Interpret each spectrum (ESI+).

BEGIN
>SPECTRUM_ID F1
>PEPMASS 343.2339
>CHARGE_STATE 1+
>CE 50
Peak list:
70.0651=0.372 = C4H8N+;72.0807=0.196 = C4H10N+;84.0807=1.000 = C5H10N+;116.0704=0.207 = C5H10NO2+;127.0865=0.067 = C6H11N2O+;129.1023=0.869 = C6H13N2O+;153.0680=0.045;184.1083=0.065 = C8H14N3O2+ (loss of C8H17NO2)
228.1700=0.053 = C11H22N3O2+ (loss of C5H9NO2);271.8158=0.046
END
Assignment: Tentatively Lys-Val-Pro, CC(C)C(NC(=O)C(N)CCCCN)C(=O)N1CCCC1C(=O)O or a related isomer (C16H30N4O4, [M+H]+). Likely class: Carboxylic acids and derivatives. Confidence 0.50. It comes off at 632 s.
Structure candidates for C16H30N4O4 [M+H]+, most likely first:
  Lys-Val-Pro, CC(C)C(NC(=O)C(N)CCCCN)C(=O)N1CCCC1C(=O)O: 38%
  Val-Lys-Pro, CC(C)C(N)C(=O)NC(CCCCN)C(=O)N1CCCC1C(=O)O: 3%
  not listed: 59%

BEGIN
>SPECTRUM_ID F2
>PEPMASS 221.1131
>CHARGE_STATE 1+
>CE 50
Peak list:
55.3285=0.149;56.0495=0.373 = C3H6N+ (loss of C5H11NO5);66.7342=0.176;74.0601=1.000 = C3H8NO+ (loss of C5H9NO4)
END
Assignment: Ion C8H17N2O5+, likely [M+H]+ of C8H16N2O5; structure open. Likely class: Carboxylic acids and derivatives. Confidence 0.87. It comes off at 640 s.

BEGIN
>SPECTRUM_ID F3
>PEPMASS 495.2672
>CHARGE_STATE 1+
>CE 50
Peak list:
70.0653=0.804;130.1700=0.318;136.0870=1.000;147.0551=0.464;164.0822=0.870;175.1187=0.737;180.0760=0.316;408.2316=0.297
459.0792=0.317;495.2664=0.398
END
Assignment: Small ions: 136.0870 C7H10N3+, 70.0653 C4H8N+. Often a marker: 70.0653 (proline immonium); isomers are possible. It comes off at 640 s.

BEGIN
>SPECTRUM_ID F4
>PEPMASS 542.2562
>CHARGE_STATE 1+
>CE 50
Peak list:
70.0650=1.000 = C4H8N+;71.9053=0.110;117.0578=0.120 = C8H7N+•;127.0866=0.156 = C6H11N2O+;276.8430=0.114
END
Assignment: Ion formula C22H36N7O9+; adduct and structure open. Likely class: Polypeptides. This scan alone may not settle the call. Confidence 0.97. It comes off at 641 s.

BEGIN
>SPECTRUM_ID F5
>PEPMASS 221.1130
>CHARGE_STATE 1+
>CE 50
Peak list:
56.0494=0.264 = C3H6N+ (loss of C5H11NO5);57.0334=0.054 = C3H5O+ (loss of C5H12N2O4);70.0648=0.023;74.0599=1.000 = C3H8NO+ (loss of C5H9NO4);84.0445=0.054 = C4H6NO+ (loss of C4H11NO4);102.0552=0.058 = C4H8NO2+ (loss of C4H9NO3);120.0656=0.158 = C4H10NO3+ (loss of C4H7NO2);130.0498=0.032
159.0760=0.023
END
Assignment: Tentatively threonyl-threonine, CC(O)C(N)C(=O)NC(C(=O)O)C(C)O or a related isomer (C8H16N2O5, [M+H]+). Likely class: Carboxylic acids and derivatives. Confidence 0.67. It comes off at 635 s.
Structure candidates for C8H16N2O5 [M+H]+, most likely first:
  threonyl-threonine, CC(O)C(N)C(=O)NC(C(=O)O)C(C)O: 67%
  CC(O)C(N)C(=O)OC(C)C(N)C(=O)O: 3%
  not listed: 30%

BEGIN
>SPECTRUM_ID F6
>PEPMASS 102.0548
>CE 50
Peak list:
52.1872=0.029;56.0494=1.000 = C3H6N+ (loss of CH2O2);84.0444=0.078 = C4H6NO+ (loss of H2O);97.7372=0.035;102.0550=0.109 = precursor
END
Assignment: Ion formula C4H8NO2+; adduct and structure open. May be an in-source fragment. Confidence 1.00. It comes off at 635 s.

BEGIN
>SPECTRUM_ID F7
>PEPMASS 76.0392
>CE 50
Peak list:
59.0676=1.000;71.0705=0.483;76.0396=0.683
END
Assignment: Ion formula probably C2H6NO2+. This scan alone may not settle the call. Much of the strong signal is not assigned to this ion. It comes off at 640 s.

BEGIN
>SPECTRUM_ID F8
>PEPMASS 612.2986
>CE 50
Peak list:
70.0652=1.000 = C4H8N+;72.0810=0.139 = C4H10N+;86.0597=0.455 = C4H8NO+;127.0868=0.251 = C6H11N2O+;143.0815=0.194 = C6H11N2O2+;155.0814=0.138 = C7H11N2O2+;171.0761=0.245 = C7H11N2O3+;189.0870=0.309 = C7H13N2O4+
286.1417=0.414 = C13H16N7O+;456.2207=0.122 = C18H30N7O7+ (loss of C8H12O3)
END
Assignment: Ion formula probably C26H42N7O10+. Confidence 0.78. It comes off at 638 s.

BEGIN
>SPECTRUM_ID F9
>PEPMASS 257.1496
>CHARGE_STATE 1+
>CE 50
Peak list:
67.0850=0.086;70.0653=0.239 = C4H8N+ (loss of C8H13NO4);98.0602=0.333 = C5H8NO+ (loss of C7H13NO3);98.0964=1.000 = C6H12N+ (loss of C6H9NO4);129.0049=0.096;138.0063=0.080;181.0498=0.095
END
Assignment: Ion C12H21N2O4+, likely [M+H]+ of C12H20N2O4; structure open. Likely class: Carboxylic acids and derivatives. Confidence 0.73. It comes off at 643 s.
Structure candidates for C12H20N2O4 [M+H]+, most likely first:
  CCC(C)C(NC(=O)CN1CCCC1=O)C(=O)O: 10%
  CC(C)CC(NC(=O)C1CCCN1C=O)C(=O)O (in silico): 6%
  CCC(C)C(NC(=O)C1CCCN1C=O)C(=O)O (in silico): 5%
  CC(C)CC(NC(=O)CN1CCCC1=O)C(=O)O: 3%
  not listed: 76%

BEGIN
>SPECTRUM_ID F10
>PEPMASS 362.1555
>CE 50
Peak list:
70.0652=0.113 = C4H8N+;72.0806=1.000 = C4H10N+;74.0237=0.086 = C2H4NO2+;84.0444=0.256 = C4H6NO+;84.0808=0.298 = C5H10N+;107.8759=0.079;129.1029=0.206 = C6H13N2O+;130.1061=0.104
187.1081=0.333 = C8H15N2O3+ (loss of C6H9NO5);321.1153=0.096
END
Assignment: Tentatively Asp-Val-Glu, CC(C)C(NC(=O)C(N)CC(=O)O)C(=O)NC(CCC(=O)O)C(=O)O or a related isomer (C14H23N3O8, [M+H]+). Confidence 0.52. It comes off at 643 s.
Structure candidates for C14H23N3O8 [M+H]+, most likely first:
  Val-Asp-Glu, CC(C)C(N)C(=O)NC(CC(=O)O)C(=O)NC(CCC(=O)O)C(=O)O: 16%
  Asp-Val-Glu, CC(C)C(NC(=O)C(N)CC(=O)O)C(=O)NC(CCC(=O)O)C(=O)O: 9%
  Val-Glu-Asp, CC(C)C(N)C(=O)NC(CCC(=O)O)C(=O)NC(CC(=O)O)C(=O)O: 5%
  CC(C)C(NC(=O)CC(N)C(=O)O)C(=O)NC(CCC(=O)O)C(=O)O (in silico): 3%
  not listed: 67%

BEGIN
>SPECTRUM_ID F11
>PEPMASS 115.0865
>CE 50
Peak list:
45.8847=0.027;50.0875=0.028;62.5463=0.029;70.0651=1.000 = C4H8N+ (loss of CH3NO);113.3788=0.029;115.0868=0.107 = precursor
END
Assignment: Ion C5H11N2O+, likely [M+H]+ of C5H10N2O; structure open. This scan alone may not settle the call. Confidence 0.85. It comes off at 643 s.
Structure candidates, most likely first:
  3-aminopiperidin-2-one, NC1CCCNC1=O as [M+H]+: 21%
  Ornithine, NCCCC(N)C(=O)O as [M+H-H2O]+: 16%
  prolinamide, NC(=O)C1CCCN1 as [M+H]+: 10%
  not listed: 53%

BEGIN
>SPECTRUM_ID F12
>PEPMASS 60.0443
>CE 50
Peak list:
42.0338=0.293 = C2H4N+ (loss of H2O);43.0178=0.259 = C2H3O+ (loss of NH3);48.8842=0.023;50.5511=0.021;60.0443=1.000 = precursor
END
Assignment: Ion formula C2H6NO+; adduct and structure open. May be an in-source fragment. Confidence 0.99. It comes off at 635 s.

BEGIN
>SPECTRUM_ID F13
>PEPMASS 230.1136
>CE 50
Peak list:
56.0495=0.034;58.0649=0.090 = C3H8N+ (loss of C6H8N2O4);70.0650=1.000 = C4H8N+ (loss of C5H8N2O4);71.0636=0.024;71.0683=0.160;84.0807=0.286 = C5H10N+ (loss of C4H6N2O4);110.0964=0.216 = C7H12N+ (loss of C2H4N2O4);213.1238=0.056
END
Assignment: Tentatively prolylasparagine, NC(=O)CC(NC(=O)C1CCCN1)C(=O)O or a related isomer (C9H15N3O4, [M+H]+). Confidence 0.52. The spectrum may be mixed. It comes off at 632 s.
Structure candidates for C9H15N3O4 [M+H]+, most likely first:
  prolylasparagine, NC(=O)CC(NC(=O)C1CCCN1)C(=O)O: 52%
  not listed: 48%

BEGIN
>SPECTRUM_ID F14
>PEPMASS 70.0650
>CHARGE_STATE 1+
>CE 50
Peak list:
41.0385=0.006 = C3H5+ (loss of CH3N);43.0542=0.010 = C3H7+ (loss of HCN);68.0494=0.010;70.0650=1.000 = precursor
END
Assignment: Ion formula C4H8N+; adduct and structure open. Confidence 0.99. It comes off at 635 s.

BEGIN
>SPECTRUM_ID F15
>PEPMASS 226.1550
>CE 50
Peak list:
70.0652=0.842 = C4H8N+ (loss of C7H12N2O2);71.9940=0.173;84.0807=0.210 = C5H10N+ (loss of C6H10N2O2);125.0712=0.936 = C6H9N2O+ (loss of C5H11NO);129.1204=0.189;138.8778=0.201;154.0739=0.263 = C7H10N2O2+•;209.1274=1.000 = C11H17N2O2+ (loss of NH3)
END
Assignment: Ion C11H20N3O2+, likely [M+H]+ of C11H19N3O2; structure open. Likely class: Carboxylic acids and derivatives. Confidence 0.81. It comes off at 639 s.
Structure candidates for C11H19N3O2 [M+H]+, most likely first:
  NCCCCC1NC(=O)C2CCCN2C1=O: 30%
  not listed: 70%

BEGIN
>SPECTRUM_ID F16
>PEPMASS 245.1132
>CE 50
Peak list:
69.0700=0.041 = C5H9+ (loss of C5H8N2O5);70.0651=1.000 = C4H8N+ (loss of C6H9NO5);86.0964=0.420 = C5H12N+ (loss of C5H5NO5);228.4107=0.082
END
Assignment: Ion formula probably C10H17N2O5+. Likely class: Carboxylic acids and derivatives. Confidence 0.63. It comes off at 638 s.
Structure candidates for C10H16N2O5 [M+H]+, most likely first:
  Prolylglutamic acid, O=C(O)CCC(NC(=O)C1CCCN1)C(=O)O: 13%
  Glu-Pro, NC(CCC(=O)O)C(=O)N1CCCC1C(=O)O: 3%
  not listed: 84%

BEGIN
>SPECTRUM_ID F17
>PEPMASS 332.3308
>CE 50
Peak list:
58.0650=0.174 = C3H8N+;84.0807=1.000 = C5H10N+;85.0839=0.382;86.0962=0.115 = C5H12N+;91.0542=0.429 = C7H7+;129.1021=0.327;130.1060=0.163;198.1683=0.066
240.2677=0.079 = C16H34N+ (loss of C7H8);332.3311=0.154 = precursor
END
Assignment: Likely Benzyl-dimethyl-tetradecylammonium, CCCCCCCCCCCCCC[N+](C)(C)Cc1ccccc1 or a close isomer (C23H42N, [M]+). Likely class: Benzene and substituted derivatives. Confidence 0.87. The spectrum may be mixed. It comes off at 642 s.
Structure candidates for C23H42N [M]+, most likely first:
  Benzyl-dimethyl-tetradecylammonium, CCCCCCCCCCCCCC[N+](C)(C)Cc1ccccc1: 87%
  not listed: 13%

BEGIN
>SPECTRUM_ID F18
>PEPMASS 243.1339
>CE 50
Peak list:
70.0649=0.035;84.0807=1.000 = C5H10N+ (loss of C6H9NO4);86.0963=0.055 = C5H12N+ (loss of C6H7NO4);98.0602=0.070 = C5H8NO+ (loss of C6H11NO3);98.0963=0.212 = C6H12N+ (loss of C5H7NO4);132.1435=0.035;180.1389=0.034
END
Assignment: Ion C11H19N2O4+, likely [M+H]+ of C11H18N2O4; structure open. Likely class: Carboxylic acids and derivatives. Confidence 0.77. The spectrum may be mixed. It comes off at 639 s.
Structure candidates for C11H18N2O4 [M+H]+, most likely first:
  2-amino-6-[(2S)-2-aminopent-4-ynoyl]oxyhexanoic acid, C#CCC(N)C(=O)OCCCCC(N)C(=O)O: 5%
  C#CCOC(=O)N(C)CCCCC(N)C(=O)O (in silico): 4%
  2-amino-6-(but-3-ynoxycarbonylamino)hexanoic acid, C#CCCOC(=O)NCCCCC(N)C(=O)O: 4%
  C#CCOCC(=O)NCCCCC(N)C(=O)O (in silico): 3%
  not listed: 84%

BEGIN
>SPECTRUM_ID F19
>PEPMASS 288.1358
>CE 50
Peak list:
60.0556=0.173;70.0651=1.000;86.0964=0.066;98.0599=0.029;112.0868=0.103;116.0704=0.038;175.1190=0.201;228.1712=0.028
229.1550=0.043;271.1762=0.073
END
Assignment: Ranked ion formulas (unconfirmed): C13H23NO4P+ 0.09. Small ions: 112.0868 C5H10N3+, 86.0964 C5H12N+, 70.0651 C4H8N+. Often a marker: 70.0651 (proline immonium); isomers are possible. The spectrum may be mixed. It comes off at 641 s.

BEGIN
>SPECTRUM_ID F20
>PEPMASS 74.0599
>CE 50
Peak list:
47.6637=0.029;56.0494=0.800 = C3H6N+ (loss of H2O);57.0335=0.380 = C3H5O+ (loss of NH3);64.0144=0.027;67.4237=0.033;74.0600=1.000 = precursor
END
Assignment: Ion C3H8NO+, likely [M+H]+ of C3H7NO; structure open. Confidence 0.83. It comes off at 639 s.
Structure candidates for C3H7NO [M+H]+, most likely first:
  Propanamide, CCC(N)=O: 35%
  2-aminoprop-2-en-1-ol, C=C(N)CO: 12%
  Aminoacetone, CC(=O)CN: 8%
  N-Methylacetamide, CNC(C)=O: 8%
  not listed: 37%

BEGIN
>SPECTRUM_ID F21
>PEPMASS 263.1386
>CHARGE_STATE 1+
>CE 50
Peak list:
56.3175=0.034;62.4461=0.035;67.2233=0.038;70.0651=1.000 = C4H8N+ (loss of C10H11NO3);86.0966=0.038;110.0512=0.033;228.4173=0.266
END
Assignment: Ion formula probably C14H19N2O3+. Confidence 0.52. It comes off at 639 s.
Structure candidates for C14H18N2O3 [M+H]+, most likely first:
  Prolylyphenylalanine, O=C(O)C(Cc1ccccc1)NC(=O)C1CCCN1: 26%
  not listed: 74%

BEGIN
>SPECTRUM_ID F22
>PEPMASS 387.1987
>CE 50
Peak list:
70.0650=1.000 = C4H8N+;77.0009=0.180;84.0447=0.194 = C4H6NO+;86.0964=0.223 = C5H12N+;96.0809=0.371 = C6H10N+;141.1026=0.299 = C7H13N2O+;155.9263=0.184;173.1127=0.186
370.9140=0.195;387.2012=0.542 = precursor
END
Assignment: Ion formula probably C18H28N4NaO4+. This ion alone may not settle the call. Confidence 0.68. It comes off at 632 s.

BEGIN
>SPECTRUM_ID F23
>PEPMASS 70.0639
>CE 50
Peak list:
41.0385=0.005 = C3H5+ (loss of CH3N);43.0541=0.010 = C3H7+ (loss of HCN);68.0494=0.007;70.0650=1.000 = precursor
END
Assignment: Ion formula probably C4H8N+. Confidence 0.88. It comes off at 642 s.

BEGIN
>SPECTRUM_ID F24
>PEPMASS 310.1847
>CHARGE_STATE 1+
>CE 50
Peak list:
53.9970=0.289 = C2NO+;137.0686=0.445 = C5H10N2NaO+ (loss of C7H15N3O2);147.0789=0.334;167.0438=0.296;179.0907=1.000 = C6H12N4NaO+ (loss of C6H13NO2);204.1427=0.289;250.1531=0.321 = C11H21N3NaO2+ (loss of CH4N2O);310.1864=0.417 = precursor
END
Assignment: Ion C12H25N5NaO3+, likely [M+Na]+ of C12H25N5O3; structure open. Likely class: Carboxylic acids and derivatives. This scan alone may not settle the call. Confidence 0.92. It comes off at 640 s.

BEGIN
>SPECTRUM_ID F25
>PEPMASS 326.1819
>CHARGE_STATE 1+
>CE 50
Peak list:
60.5523=0.123;62.3620=0.092;62.8548=0.106;86.0965=0.319 = C5H12N+;110.0713=1.000 = C5H8N3+;156.0770=0.618 = C6H10N3O2+ (loss of C8H14N2O2);228.4022=0.189;228.4293=0.207
END
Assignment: Ion C14H24N5O4+, likely [M+H]+ of C14H23N5O4; structure open. Likely class: Polypeptides. Confidence 0.97. It comes off at 640 s.

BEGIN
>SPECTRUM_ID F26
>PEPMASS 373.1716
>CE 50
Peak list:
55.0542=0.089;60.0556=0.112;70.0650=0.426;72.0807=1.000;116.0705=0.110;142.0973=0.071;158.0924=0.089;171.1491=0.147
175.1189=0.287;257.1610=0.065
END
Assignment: Ranked ion formulas (unconfirmed): C15H25N4O7+ 0.91. If right, neutral C15H24N4O7, [M+H]+. If C15H25N4O7+: main product ions: 257.1610 C11H21N4O3+, 175.1189 C6H15N4O2+, 171.1491 C9H19N2O+, 158.0924 C6H12N3O2+, 142.0973 C6H12N3O+, 116.0705 C5H10NO2+, 72.0807 C4H10N+, 70.0650 C4H8N+, 55.0542 C4H7+. The spectrum may be mixed. It comes off at 635 s.

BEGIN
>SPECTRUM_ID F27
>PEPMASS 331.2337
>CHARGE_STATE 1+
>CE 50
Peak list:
56.0494=0.029;84.0807=1.000 = C5H10N+;86.0964=0.121 = C5H12N+;101.1072=0.036;129.1021=0.396 = C6H13N2O+;152.1435=0.029;197.1649=0.066 = C11H21N2O+ (loss of C4H10N2O3)
END
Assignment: Tentatively Lys-Ala-Leu, CC(C)CC(NC(=O)C(C)NC(=O)C(N)CCCCN)C(=O)O or a related isomer (C15H30N4O4, [M+H]+). Likely class: Polypeptides. Confidence 0.52. It comes off at 642 s.
Structure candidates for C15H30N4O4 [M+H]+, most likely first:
  Lys-Ala-Ile, CCC(C)C(NC(=O)C(C)NC(=O)C(N)CCCCN)C(=O)O: 30%
  Lys-Ala-Leu, CC(C)CC(NC(=O)C(C)NC(=O)C(N)CCCCN)C(=O)O: 12%
  Lys-Ile-Ala, CCC(C)C(NC(=O)C(N)CCCCN)C(=O)NC(C)C(=O)O: 5%
  not listed: 53%

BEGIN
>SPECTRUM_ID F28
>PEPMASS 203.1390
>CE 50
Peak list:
46.0651=0.392 = C2H8N+ (loss of C7H11NO3);70.0651=1.000 = C4H8N+ (loss of C5H11NO3);71.0603=0.282 = C3H7N2+ (loss of C6H12O3);72.0806=0.069 = C4H10N+ (loss of C5H9NO3);75.9860=0.030;86.0967=0.059 = C5H12N+ (loss of C4H7NO3);88.0869=0.223;88.8807=0.031
116.0704=0.208 = C5H10NO2+ (loss of C4H9NO);158.1289=0.205
END
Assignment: Ion C9H19N2O3+, likely [M+H]+ of C9H18N2O3; structure open. Likely class: Carboxylic acids and derivatives. Confidence 0.89. The spectrum may be mixed. It comes off at 644 s.

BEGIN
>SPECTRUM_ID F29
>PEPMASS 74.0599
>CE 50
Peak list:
42.0327=0.032;53.1924=0.039;56.0494=0.907 = C3H6N+ (loss of H2O);57.0334=0.482 = C3H5O+ (loss of NH3);62.3300=0.029;70.3899=0.029;74.0600=1.000 = precursor
END
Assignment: Ion formula C3H8NO+; adduct and structure open. May be an in-source fragment. Confidence 1.00. It comes off at 635 s.

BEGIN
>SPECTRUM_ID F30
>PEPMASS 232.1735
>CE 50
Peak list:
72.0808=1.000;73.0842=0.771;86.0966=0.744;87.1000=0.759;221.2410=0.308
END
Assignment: Ion formula C11H23N2O3+; adduct and structure open. The selected precursor is its M+1 isotope peak. It comes off at 634 s.

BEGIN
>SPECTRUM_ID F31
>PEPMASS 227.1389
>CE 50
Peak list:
56.0496=0.067 = C3H6N+ (loss of C8H13NO3);58.0652=0.091 = C3H8N+ (loss of C8H11NO3);70.0651=1.000 = C4H8N+ (loss of C7H11NO3);84.0443=0.963 = C4H6NO+ (loss of C7H13NO2);86.0961=0.049 = C5H12N+ (loss of C6H7NO3);116.0706=0.729 = C5H10NO2+ (loss of C6H9NO);153.1386=0.052 = C9H17N2+ (loss of C2H2O3);163.1252=0.049
181.0980=0.184 = C9H13N2O2+ (loss of C2H6O);181.1333=0.047 = C10H17N2O+ (loss of CH2O2)
END
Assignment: Ion C11H19N2O3+, likely [M+H]+ of C11H18N2O3; structure open. Likely class: Carboxylic acids and derivatives. Confidence 0.87. The spectrum may be mixed. It comes off at 637 s.

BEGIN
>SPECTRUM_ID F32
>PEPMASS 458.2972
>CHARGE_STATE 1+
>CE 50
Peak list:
56.0495=0.220 = C3H6N+;70.0651=0.735 = C4H8N+;84.0806=1.000 = C5H10N+;86.0965=0.246 = C5H12N+;110.0964=0.241 = C7H12N+;112.1122=0.229 = C7H14N+;129.1027=0.433 = C6H13N2O+;155.1181=0.521 = C8H15N2O+
251.1765=0.275;442.7052=0.197
END
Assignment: Ion C21H40N5O6+, likely [M+H]+ of C21H39N5O6; structure open. This scan alone may not settle the call. Confidence 0.75. It comes off at 634 s.

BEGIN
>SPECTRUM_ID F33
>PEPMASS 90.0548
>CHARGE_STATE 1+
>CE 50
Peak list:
44.0494=1.000 = C2H6N+ (loss of CH2O2);90.0550=0.047 = precursor
END
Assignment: Ion formula C3H8NO2+; adduct and structure open. Likely class: Carboxylic acids and derivatives. May be an in-source fragment. Confidence 1.00. It comes off at 633 s.

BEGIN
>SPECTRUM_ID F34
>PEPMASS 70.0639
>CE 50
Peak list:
41.0385=0.006 = C3H5+ (loss of CH3N);43.0542=0.012 = C3H7+ (loss of HCN);68.0494=0.009;70.0651=1.000 = precursor
END
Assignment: Ion formula probably C4H8N+. Confidence 0.88. It comes off at 637 s.

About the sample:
Mass spectrometer: Thermo Orbitrap Exploris 240
Run details: run type: pooled QC; material: Bacterial cells
Data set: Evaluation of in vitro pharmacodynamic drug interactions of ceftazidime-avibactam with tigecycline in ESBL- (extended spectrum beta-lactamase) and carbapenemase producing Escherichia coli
